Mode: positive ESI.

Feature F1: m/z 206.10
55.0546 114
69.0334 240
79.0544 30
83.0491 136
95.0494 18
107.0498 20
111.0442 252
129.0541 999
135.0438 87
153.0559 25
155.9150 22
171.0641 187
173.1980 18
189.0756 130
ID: Low-mass fragments fit 129.0541 C6H9O3+, 55.0546 C4H7+. No formula scored well. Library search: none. Elutes at 672 s.

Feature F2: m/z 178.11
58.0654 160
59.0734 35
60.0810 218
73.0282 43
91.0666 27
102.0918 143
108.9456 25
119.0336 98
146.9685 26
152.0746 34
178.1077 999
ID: Low-mass fragments fit 60.0810 C3H10N+, 58.0654 C3H8N+. No formula scored well. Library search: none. Elutes at 673 s.

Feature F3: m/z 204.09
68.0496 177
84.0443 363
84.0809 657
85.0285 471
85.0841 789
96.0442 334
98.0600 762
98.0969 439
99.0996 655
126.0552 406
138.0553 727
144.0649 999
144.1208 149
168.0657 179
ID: Low-mass fragments fit 138.0553 C7H8NO2+, 98.0969 C6H12N+, 98.0600 C5H8NO+, 96.0442 C5H6NO+, 84.0809 C5H10N+, 84.0443 C4H6NO+, 68.0496 C4H6N+. Possible markers: 84.0809 (lysine or pipecolate immonium), 84.0443 (glutamate or glutamine fragment). No formula scored well. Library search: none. Elutes at 674 s.

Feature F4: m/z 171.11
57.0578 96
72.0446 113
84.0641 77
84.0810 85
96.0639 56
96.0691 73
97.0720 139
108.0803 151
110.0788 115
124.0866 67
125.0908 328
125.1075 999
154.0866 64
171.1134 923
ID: Low-mass fragments fit 124.0866 C6H10N3+. No formula scored well. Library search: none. Elutes at 674 s.

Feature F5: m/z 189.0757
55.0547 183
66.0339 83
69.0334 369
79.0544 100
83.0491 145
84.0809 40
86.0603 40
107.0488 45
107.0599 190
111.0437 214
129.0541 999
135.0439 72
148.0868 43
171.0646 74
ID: Low-mass fragments fit 111.0437 C6H7O2+, 107.0599 C6H7N2+, 83.0491 C5H7O+, 79.0544 C6H7+, 69.0334 C4H5O+, 66.0339 C4H4N+. No formula scored well. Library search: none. Elutes at 675 s.

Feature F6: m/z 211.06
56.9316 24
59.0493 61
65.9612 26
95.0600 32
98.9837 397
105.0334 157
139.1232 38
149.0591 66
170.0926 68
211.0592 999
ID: Low-mass fragments fit 95.0600 C5H7N2+, 59.0493 C3H7O+. No formula scored well. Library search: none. Elutes at 675 s.

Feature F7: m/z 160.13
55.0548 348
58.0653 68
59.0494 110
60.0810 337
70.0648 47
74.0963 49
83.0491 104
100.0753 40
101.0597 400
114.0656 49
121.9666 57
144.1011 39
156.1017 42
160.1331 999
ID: Low-mass fragments fit 100.0753 C5H10NO+. No formula scored well. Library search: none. Elutes at 676 s.

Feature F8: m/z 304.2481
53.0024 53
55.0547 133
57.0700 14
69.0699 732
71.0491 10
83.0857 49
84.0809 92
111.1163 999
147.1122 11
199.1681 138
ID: Low-mass fragments fit 84.0809 C5H10N+, 69.0699 C5H9+, 55.0547 C4H7+. No formula scored well. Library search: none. Elutes at 676 s.

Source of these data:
Organism: Homo sapiens
MS platform: Q Exactive
This injection: method: pHILIC, Q Exactive, positive mode MS/MS; extract: chloroform/methanol/water (1:3:1); clinical group: resistant hypertension patients; material: urine; smoking: ExSmoker
Project: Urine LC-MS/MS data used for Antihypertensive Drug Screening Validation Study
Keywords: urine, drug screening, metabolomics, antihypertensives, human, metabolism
